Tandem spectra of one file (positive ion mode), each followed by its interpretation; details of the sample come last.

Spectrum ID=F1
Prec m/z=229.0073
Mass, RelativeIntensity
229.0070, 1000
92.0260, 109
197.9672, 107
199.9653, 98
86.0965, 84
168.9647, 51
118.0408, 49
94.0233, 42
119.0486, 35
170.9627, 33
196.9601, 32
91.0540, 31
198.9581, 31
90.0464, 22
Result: Unassigned. RT 2.1 min.

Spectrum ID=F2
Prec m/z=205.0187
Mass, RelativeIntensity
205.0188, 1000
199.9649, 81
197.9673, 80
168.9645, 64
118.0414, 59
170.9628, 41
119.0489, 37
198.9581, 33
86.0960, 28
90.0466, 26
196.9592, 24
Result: Reads as inorganic or metal-containing ion. A better scan would help confirm this. Confidence 0.78. RT 2.1 min.

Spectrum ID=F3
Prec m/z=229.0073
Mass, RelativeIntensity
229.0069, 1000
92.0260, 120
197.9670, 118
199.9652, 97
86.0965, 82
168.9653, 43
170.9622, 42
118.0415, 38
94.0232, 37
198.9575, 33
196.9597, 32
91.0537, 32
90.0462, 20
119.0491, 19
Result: Unknown. RT 2.1 min.

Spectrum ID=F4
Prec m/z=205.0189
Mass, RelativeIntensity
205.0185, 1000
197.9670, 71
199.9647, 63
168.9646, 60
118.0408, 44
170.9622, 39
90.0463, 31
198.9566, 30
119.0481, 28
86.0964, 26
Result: Reads as inorganic or metal-containing ion. A better scan would help confirm this. Confidence 0.78. RT 2.1 min.

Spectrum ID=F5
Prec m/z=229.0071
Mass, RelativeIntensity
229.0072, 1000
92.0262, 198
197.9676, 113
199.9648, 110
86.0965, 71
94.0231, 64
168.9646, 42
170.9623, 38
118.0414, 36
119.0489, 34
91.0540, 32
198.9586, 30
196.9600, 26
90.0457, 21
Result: Unknown. RT 2.6 min.

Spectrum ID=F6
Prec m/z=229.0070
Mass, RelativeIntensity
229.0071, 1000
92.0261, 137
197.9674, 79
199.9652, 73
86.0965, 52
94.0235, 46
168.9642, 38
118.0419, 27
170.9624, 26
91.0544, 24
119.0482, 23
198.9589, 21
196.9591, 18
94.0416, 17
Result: No annotation. RT 2.7 min.

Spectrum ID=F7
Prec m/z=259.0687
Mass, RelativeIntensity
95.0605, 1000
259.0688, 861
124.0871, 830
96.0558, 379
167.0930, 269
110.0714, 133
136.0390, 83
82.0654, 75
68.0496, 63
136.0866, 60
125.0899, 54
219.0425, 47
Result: Low-mass fragments fit 95.0605 C5H7N2+, 82.0654 C5H8N+, 68.0496 C4H6N+. Candidate ion formulas, none certain: C9H15N4OS2+, score 0.21. RT 4.7 min.

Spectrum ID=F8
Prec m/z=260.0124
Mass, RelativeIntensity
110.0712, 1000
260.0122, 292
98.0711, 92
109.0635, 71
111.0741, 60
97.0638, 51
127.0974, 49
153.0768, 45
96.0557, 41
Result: No annotation. RT 4.8 min.

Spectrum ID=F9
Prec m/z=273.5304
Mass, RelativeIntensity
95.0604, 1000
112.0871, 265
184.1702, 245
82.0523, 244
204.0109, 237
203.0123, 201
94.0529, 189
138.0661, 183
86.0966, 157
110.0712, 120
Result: No annotation. RT 4.8 min.

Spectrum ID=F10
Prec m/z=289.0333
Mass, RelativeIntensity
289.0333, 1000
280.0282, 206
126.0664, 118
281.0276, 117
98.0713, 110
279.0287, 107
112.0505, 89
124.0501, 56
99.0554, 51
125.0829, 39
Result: Low-mass fragments fit 124.0501 C5H6N3O+, 112.0505 C4H6N3O+, 99.0554 C4H7N2O+, 98.0713 C4H8N3+. RT 4.9 min.

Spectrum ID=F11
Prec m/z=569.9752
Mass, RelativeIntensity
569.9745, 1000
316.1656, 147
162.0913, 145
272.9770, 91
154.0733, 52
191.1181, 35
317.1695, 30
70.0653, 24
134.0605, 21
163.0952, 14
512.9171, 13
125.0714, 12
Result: Low-mass fragments fit 125.0714 C6H9N2O+, 70.0653 C4H8N+. RT 4.9 min.

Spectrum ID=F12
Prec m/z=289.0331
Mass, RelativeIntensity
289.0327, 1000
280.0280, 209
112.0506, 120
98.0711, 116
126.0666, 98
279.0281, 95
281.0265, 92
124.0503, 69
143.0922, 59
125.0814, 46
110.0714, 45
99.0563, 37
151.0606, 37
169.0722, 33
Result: Low-mass fragments fit 125.0814 C5H9N4+, 124.0503 C5H6N3O+, 112.0506 C4H6N3O+, 98.0711 C4H8N3+. RT 4.9 min.

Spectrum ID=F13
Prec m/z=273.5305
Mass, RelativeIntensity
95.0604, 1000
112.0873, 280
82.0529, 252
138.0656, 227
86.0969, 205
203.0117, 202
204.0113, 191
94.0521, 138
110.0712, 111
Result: No confident match or formula. RT 4.9 min.

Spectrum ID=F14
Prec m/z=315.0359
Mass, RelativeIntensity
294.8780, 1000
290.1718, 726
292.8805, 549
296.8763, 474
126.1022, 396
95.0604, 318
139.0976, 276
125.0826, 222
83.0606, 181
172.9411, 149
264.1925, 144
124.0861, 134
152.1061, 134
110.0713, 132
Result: Low-mass fragments fit 110.0713 C5H8N3+, 95.0604 C5H7N2+, 83.0606 C4H7N2+. RT 4.9 min.

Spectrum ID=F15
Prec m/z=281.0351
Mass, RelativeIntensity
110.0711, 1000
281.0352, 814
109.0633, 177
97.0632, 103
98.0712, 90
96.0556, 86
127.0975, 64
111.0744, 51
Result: Low-mass fragments fit 96.0556 C4H6N3+. Candidate ion formulas, none certain: C12H11Cl2N4+, score 0.11. RT 4.9 min.

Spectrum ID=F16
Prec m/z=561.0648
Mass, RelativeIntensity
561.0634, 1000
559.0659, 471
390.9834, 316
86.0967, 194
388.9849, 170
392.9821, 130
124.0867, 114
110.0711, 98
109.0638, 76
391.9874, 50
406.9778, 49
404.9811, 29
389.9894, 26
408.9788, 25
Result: Low-mass fragments fit 124.0867 C6H10N3+, 110.0711 C5H8N3+, 86.0967 C5H12N+. RT 4.9 min.

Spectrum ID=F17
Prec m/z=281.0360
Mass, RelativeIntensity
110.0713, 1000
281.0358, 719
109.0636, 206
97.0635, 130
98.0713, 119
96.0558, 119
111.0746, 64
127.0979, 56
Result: Candidate ion formulas, none certain: C12H11Cl2N4+, score 0.17. RT 5.0 min.

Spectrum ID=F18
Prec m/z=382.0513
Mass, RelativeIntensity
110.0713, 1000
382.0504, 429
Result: Low-mass fragments fit 110.0713 C5H8N3+. Candidate ion formulas, none certain: C14H12N3O10+, score 0.26; C14H17BrN5O3+, score 0.12. RT 5.1 min.

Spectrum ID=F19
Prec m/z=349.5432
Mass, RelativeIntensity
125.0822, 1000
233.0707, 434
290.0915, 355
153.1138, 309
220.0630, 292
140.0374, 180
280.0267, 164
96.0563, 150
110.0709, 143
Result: Low-mass fragments fit 125.0822 C5H9N4+, 110.0709 C5H8N3+. RT 5.1 min.

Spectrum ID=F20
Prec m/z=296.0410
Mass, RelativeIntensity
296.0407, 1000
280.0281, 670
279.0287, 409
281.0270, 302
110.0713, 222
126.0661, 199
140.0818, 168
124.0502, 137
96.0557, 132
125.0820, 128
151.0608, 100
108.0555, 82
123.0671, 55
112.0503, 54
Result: Low-mass fragments fit 124.0502 C5H6N3O+, 112.0503 C4H6N3O+, 108.0555 C5H6N3+. RT 5.1 min.

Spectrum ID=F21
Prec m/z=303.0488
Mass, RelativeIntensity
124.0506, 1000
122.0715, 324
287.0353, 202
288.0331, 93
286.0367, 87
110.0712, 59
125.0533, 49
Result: Low-mass fragments fit 110.0712 C5H8N3+. Candidate ion formulas, none certain: C9H12N4O6P+, score 0.32. RT 5.1 min.

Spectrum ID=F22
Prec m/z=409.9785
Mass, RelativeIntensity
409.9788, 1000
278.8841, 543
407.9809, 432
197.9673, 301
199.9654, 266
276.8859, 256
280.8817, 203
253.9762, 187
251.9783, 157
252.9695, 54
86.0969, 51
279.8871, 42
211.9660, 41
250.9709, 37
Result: Reads as inorganic or metal-containing ion. Confidence 0.80. RT 5.1 min.

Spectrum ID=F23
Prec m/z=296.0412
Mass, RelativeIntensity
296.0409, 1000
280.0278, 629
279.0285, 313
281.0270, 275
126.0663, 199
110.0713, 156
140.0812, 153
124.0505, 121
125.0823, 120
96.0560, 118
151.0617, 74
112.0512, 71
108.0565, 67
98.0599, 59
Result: Low-mass fragments fit 124.0505 C5H6N3O+, 110.0713 C5H8N3+, 98.0599 C5H8NO+. RT 5.2 min.

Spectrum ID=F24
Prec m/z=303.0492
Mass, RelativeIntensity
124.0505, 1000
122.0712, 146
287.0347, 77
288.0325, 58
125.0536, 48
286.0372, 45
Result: Candidate ion formulas, none certain: C9H12N4O6P+, score 0.57. The first would be C9H11N4O6P as [M+H]+. Under C9H12N4O6P+: assigned ions: 124.0505 C5H6N3O+, 122.0712 C6H8N3+. RT 5.2 min.

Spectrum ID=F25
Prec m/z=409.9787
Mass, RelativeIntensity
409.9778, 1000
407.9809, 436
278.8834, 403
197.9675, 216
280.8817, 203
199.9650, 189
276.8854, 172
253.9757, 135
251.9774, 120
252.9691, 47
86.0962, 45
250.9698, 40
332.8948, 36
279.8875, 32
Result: Reads as inorganic or metal-containing ion. Confidence 0.80. RT 5.2 min.

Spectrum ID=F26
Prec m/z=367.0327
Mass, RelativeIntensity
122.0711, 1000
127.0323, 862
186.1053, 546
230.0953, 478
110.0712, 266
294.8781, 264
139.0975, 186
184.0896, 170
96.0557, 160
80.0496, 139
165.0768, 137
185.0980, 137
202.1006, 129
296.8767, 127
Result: Low-mass fragments fit 139.0975 C6H11N4+, 122.0711 C6H8N3+, 110.0712 C5H8N3+, 96.0557 C4H6N3+, 80.0496 C5H6N+. RT 5.2 min.

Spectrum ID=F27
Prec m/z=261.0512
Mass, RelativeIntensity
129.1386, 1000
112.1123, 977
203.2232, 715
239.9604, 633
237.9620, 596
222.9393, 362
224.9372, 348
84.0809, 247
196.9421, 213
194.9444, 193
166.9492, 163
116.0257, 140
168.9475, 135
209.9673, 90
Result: Unknown. RT 5.2 min.

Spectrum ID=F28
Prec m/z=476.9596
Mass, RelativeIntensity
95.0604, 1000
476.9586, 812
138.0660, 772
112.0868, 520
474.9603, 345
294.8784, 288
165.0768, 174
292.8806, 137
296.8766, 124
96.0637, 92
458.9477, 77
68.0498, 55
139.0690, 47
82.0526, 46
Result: Low-mass fragments fit 138.0660 C6H8N3O+, 112.0868 C5H10N3+, 95.0604 C5H7N2+, 68.0498 C4H6N+. RT 5.3 min.

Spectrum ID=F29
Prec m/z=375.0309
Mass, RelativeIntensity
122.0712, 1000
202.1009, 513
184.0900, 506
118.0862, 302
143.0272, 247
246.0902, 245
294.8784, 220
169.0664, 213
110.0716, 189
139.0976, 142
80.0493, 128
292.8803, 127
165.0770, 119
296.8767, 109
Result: Low-mass fragments fit 139.0976 C6H11N4+, 122.0712 C6H8N3+, 118.0862 C5H12NO2+, 80.0493 C5H6N+. RT 5.3 min.

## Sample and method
Source: Iotrochota (sponge)
Sample: material: frozen sponge tissue; setting: Solomon Islands; method: C18 reversed phase, positive ESI, Bruker ImpactII Qq-TOF; extract: dichloromethane-methanol (1:1)
Data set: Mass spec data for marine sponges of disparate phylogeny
